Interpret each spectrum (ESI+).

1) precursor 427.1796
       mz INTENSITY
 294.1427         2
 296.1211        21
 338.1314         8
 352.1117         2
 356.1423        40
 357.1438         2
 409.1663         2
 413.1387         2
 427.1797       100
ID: Formula candidates: C22H27N4O3S+ (score 0.70, explains 79%). The first would be C22H26N4O3S as [M+H]+. Assuming C22H27N4O3S+: fragment formulas: 356.1423 C19H22N3O2S+, 352.1117 C19H18N3O2S+, 338.1314 C19H20N3OS+, 296.1211 C17H18N3S+. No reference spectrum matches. Retention 0.4 min.

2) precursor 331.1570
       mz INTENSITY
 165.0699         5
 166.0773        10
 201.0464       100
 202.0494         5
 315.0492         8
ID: [M+H]+ of C19H23ClN2O, probably 2-[4-[(4-chlorophenyl)-phenylmethyl]piperazin-1-yl]ethanol, OCCN1CCN(C(c2ccccc2)c2ccc(Cl)cc2)CC1. Likely class: Benzene and substituted derivatives. Retention 4.2 min.
Fragment ions: 165.0699 C13H9+; 166.0773 C13H10+•; 201.0464 C13H10Cl+ (*C(c1ccccc1)c1ccc(Cl)cc1)
Structure candidates for C19H23ClN2O [M+H]+, most likely first: 2-[4-[(4-chlorophenyl)-phenylmethyl]piperazin-1-yl]ethanol, OCCN1CCN(C(c2ccccc2)c2ccc(Cl)cc2)CC1, p=72%; other, p=28%

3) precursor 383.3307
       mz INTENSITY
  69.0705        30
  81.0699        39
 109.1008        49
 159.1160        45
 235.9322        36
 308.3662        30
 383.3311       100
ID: Tentative composition C27H43O+. Retention 5.9 min.
Fragment ions: 69.0705 C5H9+; 81.0699 C6H9+; 109.1008 C8H13+; 159.1160 C12H15+; 383.3311 C27H43O+ precursor
Structure candidates, most likely first: 20,22-dihydroxycholesterol, CC(C)CCC(O)C(C)(O)C1CCC2C3CC=C4CC(O)CCC4(C)C3CCC21C as [M+H-2H2O]+, p=28%; CC(C)=CCCC(C)C1CC=C2C3=C(CCC21C)C1(C)CCC(O)CC1CC3 as [M+H]+, p=5%; 25-epoxycholesterol, CC(CCC1OC1(C)C)C1CCC2C3CC=C4CC(O)CCC4(C)C3CCC12C as [M+H-H2O]+, p=4%; CC(=CO)CCCC(C)C1CCC2C3=CC=C4CCCCC4(C)C3CCC21C as [M+H]+, p=3%; other, p=60%

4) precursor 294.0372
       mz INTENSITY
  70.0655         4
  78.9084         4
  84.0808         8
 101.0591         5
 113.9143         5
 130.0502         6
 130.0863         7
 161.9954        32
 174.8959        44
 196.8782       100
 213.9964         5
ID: Precursor loses C5H8O4 to 161.9954. Low-mass fragments fit 130.0863 C6H12NO2+, 130.0502 C5H8NO3+, 84.0808 C5H10N+. No formula scored well. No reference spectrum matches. Retention 0.3 min.

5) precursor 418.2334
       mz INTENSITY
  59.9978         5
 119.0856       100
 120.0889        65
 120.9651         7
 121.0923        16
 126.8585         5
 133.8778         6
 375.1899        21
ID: Tentative composition C18H38NNaO6P+. This scan alone may not settle the call. Retention 5.5 min.
Fragment ions: 119.0856 C9H11+; 375.1899 C16H33NaO6P+

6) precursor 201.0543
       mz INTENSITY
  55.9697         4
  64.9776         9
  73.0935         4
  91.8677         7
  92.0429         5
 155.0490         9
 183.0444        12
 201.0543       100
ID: Likely formula C12H8O3 ([M+H]+, ion C12H9O3+). Retention 6.0 min.

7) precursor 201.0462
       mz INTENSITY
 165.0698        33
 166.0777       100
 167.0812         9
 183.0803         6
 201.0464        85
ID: [M+H-H2O]+ of C13H11ClO; best candidate, uncertain: 4-Chlorobenzhydrol, OC(c1ccccc1)c1ccc(Cl)cc1. Likely class: Benzene and substituted derivatives. Retention 4.3 min.
Fragment ions: 165.0698 C13H9+; 166.0777 C13H10+•; 201.0464 C13H10Cl+ precursor
Structure candidates for C13H11ClO [M+H-H2O]+, most likely first: 4-Chlorobenzhydrol, OC(c1ccccc1)c1ccc(Cl)cc1, p=56%; other, p=44%

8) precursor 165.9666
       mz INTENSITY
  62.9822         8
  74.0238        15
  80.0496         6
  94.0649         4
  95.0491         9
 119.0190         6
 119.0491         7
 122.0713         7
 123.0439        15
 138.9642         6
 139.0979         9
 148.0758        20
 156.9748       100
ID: No formula scored well. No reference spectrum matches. Retention 0.3 min.

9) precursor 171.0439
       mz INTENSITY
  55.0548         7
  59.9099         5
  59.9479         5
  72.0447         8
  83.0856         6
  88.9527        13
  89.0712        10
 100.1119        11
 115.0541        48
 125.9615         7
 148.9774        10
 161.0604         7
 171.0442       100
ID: Tentative composition C11H7O2+. Retention 5.5 min.

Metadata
Organism listed for the study: Rhinoceros
Mass spectrometer: Q Exactive
Preparation in this study: Feces extracted with methanol-water (1:1); C18 reverse-phase UHPLC; Thermo Q Exactive, positive ESI, data-dependent LC-MS/MS.
Method: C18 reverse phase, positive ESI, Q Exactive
Data set: SD Zoo - Rhino fecal samples 2019
Repository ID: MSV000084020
